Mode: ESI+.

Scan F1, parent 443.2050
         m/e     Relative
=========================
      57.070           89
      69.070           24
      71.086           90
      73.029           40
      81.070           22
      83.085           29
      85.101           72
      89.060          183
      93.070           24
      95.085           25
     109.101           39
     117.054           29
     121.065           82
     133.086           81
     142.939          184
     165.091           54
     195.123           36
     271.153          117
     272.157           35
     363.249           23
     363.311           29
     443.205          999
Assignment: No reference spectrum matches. No formula scored well. Mass differences fit SO3 to 363.249. By mass alone: 117.054 C5H9O3+, 109.101 C8H13+, 95.085 C7H11+, 93.070 C7H9+, 89.060 C4H9O2+, 85.101 C6H13+, 83.085 C6H11+, 81.070 C6H9+, 73.029 C3H5O2+, 71.086 C5H11+, 69.070 C5H9+, 57.070 C4H9+. It comes off at 5.5 min.

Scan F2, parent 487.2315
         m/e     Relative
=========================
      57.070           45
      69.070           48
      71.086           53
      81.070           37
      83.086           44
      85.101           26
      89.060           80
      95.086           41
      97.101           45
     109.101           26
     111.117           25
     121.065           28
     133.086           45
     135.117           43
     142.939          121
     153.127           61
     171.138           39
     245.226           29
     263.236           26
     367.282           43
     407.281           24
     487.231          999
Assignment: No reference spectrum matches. No formula scored well. By mass alone: 135.117 C10H15+, 111.117 C8H15+, 109.101 C8H13+, 97.101 C7H13+, 95.086 C7H11+, 89.060 C4H9O2+, 85.101 C6H13+, 83.086 C6H11+, 81.070 C6H9+, 71.086 C5H11+, 69.070 C5H9+, 57.070 C4H9+. It comes off at 5.6 min.

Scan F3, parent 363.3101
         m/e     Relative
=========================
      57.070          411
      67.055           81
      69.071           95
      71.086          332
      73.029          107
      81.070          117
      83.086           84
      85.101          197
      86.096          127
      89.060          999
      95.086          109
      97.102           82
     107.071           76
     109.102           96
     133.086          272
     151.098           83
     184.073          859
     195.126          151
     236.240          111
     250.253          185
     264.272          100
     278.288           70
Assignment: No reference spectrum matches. No formula scored well. By mass alone: 133.086 C6H13O3+, 107.071 C4H11O3+, 97.102 C7H13+, 95.086 C7H11+, 89.060 C4H9O2+, 86.096 C5H12N+, 85.101 C6H13+, 83.086 C6H11+, 81.070 C6H9+, 73.029 C3H5O2+, 71.086 C5H11+, 69.071 C5H9+, 67.055 C5H7+, 57.070 C4H9+. It comes off at 5.6 min.

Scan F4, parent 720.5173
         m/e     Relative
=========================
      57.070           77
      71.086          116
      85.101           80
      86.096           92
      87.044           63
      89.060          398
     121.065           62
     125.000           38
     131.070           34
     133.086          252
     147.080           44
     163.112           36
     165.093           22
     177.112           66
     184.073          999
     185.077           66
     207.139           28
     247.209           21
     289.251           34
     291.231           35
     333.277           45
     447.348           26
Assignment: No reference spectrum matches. Tentative formulas, best first: C38H75NO9P+ 0.62. Top candidate: [M+H]+ of C38H74NO9P. Under C38H75NO9P+: main product ions: 333.277 C22H37O2+, 184.073 C5H15NO4P+, 147.080 C10H11O+, 121.065 C8H9O+, 87.044 C4H7O2+, 86.096 C5H12N+, 85.101 C6H13+, 71.086 C5H11+, 57.070 C4H9+. It comes off at 5.6 min.

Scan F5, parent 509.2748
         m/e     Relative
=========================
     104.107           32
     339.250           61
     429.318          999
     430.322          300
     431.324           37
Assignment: [M+Na]+ of C22H46O9S; a weak lead is C12-alkyl-5-ethoxy-sulfate, CCCCCCCCCCCCOCCOCCOCCOCCOCCOS(=O)(=O)O or something close to it. Class: Organic sulfuric acids and derivatives. It comes off at 5.6 min.
Peak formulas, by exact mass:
- 339.250 = C18H36NaO4+
- 429.318 = C22H46NaO6+ loss of SO3
Chance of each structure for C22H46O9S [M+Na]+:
- C12-alkyl-5-ethoxy-sulfate, CCCCCCCCCCCCOCCOCCOCCOCCOCCOS(=O)(=O)O (66%)
- something else (34%)

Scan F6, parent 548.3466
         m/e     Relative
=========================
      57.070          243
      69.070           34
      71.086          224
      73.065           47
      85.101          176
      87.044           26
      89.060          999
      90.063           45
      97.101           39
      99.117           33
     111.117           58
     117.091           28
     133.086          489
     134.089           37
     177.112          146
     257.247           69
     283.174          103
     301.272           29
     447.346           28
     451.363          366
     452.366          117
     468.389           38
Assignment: [M+NH4]+ of C24H50O10S; a weak lead is CCCCCCCCCCCCOCCOCCOCCOCCOCCOCCOS(=O)(=O)O or something close to it. Class: Organic sulfuric acids and derivatives. It comes off at 5.6 min.
Peak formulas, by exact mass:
- 57.070 = C4H9+
- 71.086 = C5H11+
- 73.065 = C4H9O+
- 85.101 = C6H13+
- 89.060 = C4H9O2+
- 111.117 = C8H15+
- 133.086 = C6H13O3+
- 177.112 = C8H17O4+
- 257.247 = C16H33O2+
- 451.363 = C24H51O7+ loss of H3NO3S
Chance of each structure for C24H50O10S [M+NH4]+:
- CCCCCCCCCCCCOCCOCCOCCOCCOCCOCCOS(=O)(=O)O (58%)
- something else (42%)

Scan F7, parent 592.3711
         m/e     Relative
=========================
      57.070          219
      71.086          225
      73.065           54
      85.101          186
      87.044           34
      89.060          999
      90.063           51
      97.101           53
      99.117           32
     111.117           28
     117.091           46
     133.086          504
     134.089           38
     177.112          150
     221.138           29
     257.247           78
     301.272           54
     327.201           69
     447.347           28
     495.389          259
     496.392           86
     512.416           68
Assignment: [M+NH4]+ of C26H54O11S; a weak lead is CCCCCCCCCCCCOCCOCCOCCOCCOCCOCCOCCOS(=O)(=O)O or something close to it. Class: Organic sulfuric acids and derivatives. It comes off at 5.6 min.
Peak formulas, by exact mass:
- 57.070 = C4H9+
- 71.086 = C5H11+
- 73.065 = C4H9O+
- 85.101 = C6H13+
- 89.060 = C4H9O2+
- 97.101 = C7H13+
- 117.091 = C6H13O2+
- 133.086 = C6H13O3+
- 177.112 = C8H17O4+
- 257.247 = C16H33O2+
- 301.272 = C18H37O3+
- 327.201 = C14H31O8+
- 495.389 = C26H55O8+ loss of H3NO3S
Chance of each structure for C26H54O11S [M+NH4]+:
- CCCCCCCCCCCCOCCOCCOCCOCCOCCOCCOCCOS(=O)(=O)O (55%)
- something else (45%)

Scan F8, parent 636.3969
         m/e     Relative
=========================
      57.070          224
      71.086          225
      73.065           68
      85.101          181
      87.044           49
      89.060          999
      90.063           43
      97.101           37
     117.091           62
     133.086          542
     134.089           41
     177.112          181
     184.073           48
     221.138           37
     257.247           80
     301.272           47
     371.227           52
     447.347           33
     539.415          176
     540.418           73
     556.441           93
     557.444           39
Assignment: [M+NH4]+ of C28H58O12S; a weak lead is CCCCCCCCCCCCOCCOCCOCCOCCOCCOCCOCCOCCOS(=O)(=O)O or something close to it. Class: Organic sulfuric acids and derivatives. It comes off at 5.6 min.
Peak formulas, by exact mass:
- 57.070 = C4H9+
- 71.086 = C5H11+
- 73.065 = C4H9O+
- 85.101 = C6H13+
- 87.044 = C4H7O2+
- 89.060 = C4H9O2+
- 117.091 = C6H13O2+
- 133.086 = C6H13O3+
- 177.112 = C8H17O4+
- 257.247 = C16H33O2+
- 301.272 = C18H37O3+
- 371.227 = C16H35O9+
- 539.415 = C28H59O9+ loss of H3NO3S
Chance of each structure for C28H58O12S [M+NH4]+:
- CCCCCCCCCCCCOCCOCCOCCOCCOCCOCCOCCOCCOS(=O)(=O)O (70%)
- something else (30%)

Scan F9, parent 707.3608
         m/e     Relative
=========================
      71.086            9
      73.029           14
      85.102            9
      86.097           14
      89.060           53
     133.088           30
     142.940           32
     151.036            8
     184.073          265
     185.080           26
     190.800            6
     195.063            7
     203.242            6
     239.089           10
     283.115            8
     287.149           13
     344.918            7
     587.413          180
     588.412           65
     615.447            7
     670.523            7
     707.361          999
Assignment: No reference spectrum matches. No formula scored well. By mass alone: 89.060 C4H9O2+, 86.097 C5H12N+, 73.029 C3H5O2+. It comes off at 5.6 min.

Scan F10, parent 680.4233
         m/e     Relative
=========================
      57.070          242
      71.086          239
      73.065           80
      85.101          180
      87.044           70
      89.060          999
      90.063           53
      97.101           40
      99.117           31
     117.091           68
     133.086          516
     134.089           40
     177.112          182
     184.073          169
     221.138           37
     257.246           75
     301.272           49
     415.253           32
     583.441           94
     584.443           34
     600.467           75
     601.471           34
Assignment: [M+NH4]+ of C30H62O13S; a weak lead is CCCCCCCCCCCCOCCOCCOCCOCCOCCOCCOCCOCCOCCOS(=O)(=O)O or something close to it. Class: Organic sulfuric acids and derivatives. It comes off at 5.6 min.
Peak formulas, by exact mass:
- 57.070 = C4H9+
- 71.086 = C5H11+
- 73.065 = C4H9O+
- 85.101 = C6H13+
- 87.044 = C4H7O2+
- 89.060 = C4H9O2+
- 97.101 = C7H13+
- 117.091 = C6H13O2+
- 133.086 = C6H13O3+
- 177.112 = C8H17O4+
- 184.073 = C9H12O4+•
- 257.246 = C16H33O2+
- 301.272 = C18H37O3+
- 583.441 = C30H63O10+ loss of H3NO3S
Chance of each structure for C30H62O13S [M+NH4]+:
- CCCCCCCCCCCCOCCOCCOCCOCCOCCOCCOCCOCCOCCOS(=O)(=O)O (56%)
- something else (44%)

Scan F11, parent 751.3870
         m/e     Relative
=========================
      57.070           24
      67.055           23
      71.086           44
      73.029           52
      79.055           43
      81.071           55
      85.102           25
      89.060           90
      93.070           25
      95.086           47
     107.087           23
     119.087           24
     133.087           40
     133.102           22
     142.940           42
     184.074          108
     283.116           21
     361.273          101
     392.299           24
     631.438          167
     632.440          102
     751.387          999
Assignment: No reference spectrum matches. No formula scored well. By mass alone: 133.102 C10H13+, 107.087 C8H11+, 95.086 C7H11+, 93.070 C7H9+, 89.060 C4H9O2+, 85.102 C6H13+, 81.071 C6H9+, 79.055 C6H7+, 73.029 C3H5O2+, 71.086 C5H11+, 67.055 C5H7+, 57.070 C4H9+. It comes off at 5.6 min.

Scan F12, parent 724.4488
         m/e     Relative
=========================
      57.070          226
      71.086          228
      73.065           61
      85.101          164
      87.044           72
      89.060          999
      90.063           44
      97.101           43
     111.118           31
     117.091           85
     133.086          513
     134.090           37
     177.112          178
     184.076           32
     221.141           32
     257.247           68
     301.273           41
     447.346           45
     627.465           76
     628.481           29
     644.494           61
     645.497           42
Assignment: C32H70NO14S+; most likely C32H66O14S as [M+NH4]+. No structure assigned. It comes off at 5.6 min.
Peak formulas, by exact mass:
- 57.070 = C4H9+
- 71.086 = C5H11+
- 73.065 = C4H9O+
- 85.101 = C6H13+
- 87.044 = C4H7O2+
- 89.060 = C4H9O2+
- 97.101 = C7H13+
- 117.091 = C6H13O2+
- 133.086 = C6H13O3+
- 177.112 = C8H17O4+
- 257.247 = C16H33O2+
- 301.273 = C18H37O3+
- 627.465 = C32H67O11+ loss of H3NO3S
Chance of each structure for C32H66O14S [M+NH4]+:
- CCCCCCCCCCCCOCCOCCOCCOCCOCCOCCOCCOCCOCCOCCOS(=O)(=O)O (43%)
- something else (57%)

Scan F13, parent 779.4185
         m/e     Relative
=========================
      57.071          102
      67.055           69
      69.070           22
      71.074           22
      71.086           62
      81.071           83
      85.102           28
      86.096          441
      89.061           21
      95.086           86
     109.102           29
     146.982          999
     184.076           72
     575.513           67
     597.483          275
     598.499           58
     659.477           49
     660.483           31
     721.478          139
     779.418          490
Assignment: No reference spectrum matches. No formula scored well. By mass alone: 95.086 C7H11+, 86.096 C5H12N+, 81.071 C6H9+, 71.086 C5H11+, 67.055 C5H7+, 57.071 C4H9+. It comes off at 5.9 min.

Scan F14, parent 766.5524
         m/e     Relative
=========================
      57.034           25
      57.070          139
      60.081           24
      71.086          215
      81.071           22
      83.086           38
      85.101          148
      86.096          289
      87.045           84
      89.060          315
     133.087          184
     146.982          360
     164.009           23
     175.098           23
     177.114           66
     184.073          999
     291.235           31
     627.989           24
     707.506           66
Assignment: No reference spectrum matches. No formula scored well. By mass alone: 89.060 C4H9O2+, 87.045 C4H7O2+, 86.096 C5H12N+, 85.101 C6H13+, 71.086 C5H11+, 57.070 C4H9+. It comes off at 6.0 min.

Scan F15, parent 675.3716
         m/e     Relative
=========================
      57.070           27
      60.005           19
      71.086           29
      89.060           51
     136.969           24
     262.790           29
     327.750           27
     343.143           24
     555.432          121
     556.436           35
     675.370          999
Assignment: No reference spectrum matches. No formula scored well. By mass alone: 89.060 C4H9O2+, 71.086 C5H11+, 57.070 C4H9+. It comes off at 6.1 min.

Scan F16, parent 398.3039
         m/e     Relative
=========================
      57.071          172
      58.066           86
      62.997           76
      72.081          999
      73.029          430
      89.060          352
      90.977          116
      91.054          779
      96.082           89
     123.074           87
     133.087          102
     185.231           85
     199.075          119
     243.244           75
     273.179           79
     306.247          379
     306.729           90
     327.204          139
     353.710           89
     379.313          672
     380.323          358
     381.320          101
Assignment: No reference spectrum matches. No formula scored well. By mass alone: 96.082 C6H10N+, 91.054 C7H7+, 89.060 C4H9O2+, 73.029 C3H5O2+, 72.081 C4H10N+, 58.066 C3H8N+, 57.071 C4H9+. It comes off at 6.3 min.

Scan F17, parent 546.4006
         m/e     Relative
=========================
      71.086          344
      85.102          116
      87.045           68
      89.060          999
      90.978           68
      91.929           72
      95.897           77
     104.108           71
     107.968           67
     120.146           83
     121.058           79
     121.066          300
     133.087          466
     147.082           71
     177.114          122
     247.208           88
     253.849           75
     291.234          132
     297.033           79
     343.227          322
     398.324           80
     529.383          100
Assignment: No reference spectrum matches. No formula scored well. By mass alone: 104.108 C5H14NO+, 89.060 C4H9O2+, 87.045 C4H7O2+, 85.102 C6H13+, 71.086 C5H11+. It comes off at 6.3 min.

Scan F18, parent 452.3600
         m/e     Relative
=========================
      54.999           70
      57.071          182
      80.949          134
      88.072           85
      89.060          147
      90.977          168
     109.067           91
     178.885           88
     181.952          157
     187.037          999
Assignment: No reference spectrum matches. No formula scored well. By mass alone: 89.060 C4H9O2+, 57.071 C4H9+. It comes off at 6.7 min.

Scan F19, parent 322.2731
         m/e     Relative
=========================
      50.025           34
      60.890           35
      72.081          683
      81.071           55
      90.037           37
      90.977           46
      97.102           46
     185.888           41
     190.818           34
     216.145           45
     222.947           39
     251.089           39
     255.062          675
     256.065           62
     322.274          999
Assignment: Best ion formula, uncertain: C20H36NO2+. It comes off at 7.6 min.
Peak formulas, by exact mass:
- 72.081 = C4H10N+
- 81.071 = C6H9+
- 97.102 = C7H13+
- 322.274 = C20H36NO2+ precursor
Chance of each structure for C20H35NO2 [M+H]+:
- N,N-dimethyl-2-[2-(4-octylphenoxy)ethoxy]ethanamine, CCCCCCCCc1ccc(OCCOCCN(C)C)cc1 (8%)
- CN(C)CCOCCOc1ccc(C(C)(C)CC(C)(C)C)cc1 (8%)
- something else (84%)

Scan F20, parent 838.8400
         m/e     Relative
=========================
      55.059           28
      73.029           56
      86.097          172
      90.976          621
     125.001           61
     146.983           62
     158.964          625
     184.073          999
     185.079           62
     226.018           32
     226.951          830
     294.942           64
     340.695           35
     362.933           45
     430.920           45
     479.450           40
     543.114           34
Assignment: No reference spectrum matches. No formula scored well. By mass alone: 86.097 C5H12N+, 73.029 C3H5O2+. It comes off at 7.6 min.

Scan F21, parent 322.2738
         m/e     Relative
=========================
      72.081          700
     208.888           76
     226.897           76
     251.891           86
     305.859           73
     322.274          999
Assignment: C20H36NO2+; most likely C20H35NO2 as [M+H]+. No structure assigned. It comes off at 8.4 min.
Peak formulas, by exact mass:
- 72.081 = C4H10N+
- 322.274 = C20H36NO2+ precursor
Chance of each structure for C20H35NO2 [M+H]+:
- N,N-dimethyl-2-[2-(4-octylphenoxy)ethoxy]ethanamine, CCCCCCCCc1ccc(OCCOCCN(C)C)cc1 (7%)
- CN(C)CCOCCOc1ccc(C(C)(C)CC(C)(C)C)cc1 (6%)
- something else (87%)

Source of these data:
Organism or sample type: Homo sapiens
Acquired on: Q Exactive
Preparation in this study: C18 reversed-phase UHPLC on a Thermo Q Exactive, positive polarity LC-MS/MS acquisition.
Sample: material: blood plasma; method: C18 RP-UHPLC, positive mode, Q Exactive
Dataset: ONR HumanStudy
MassIVE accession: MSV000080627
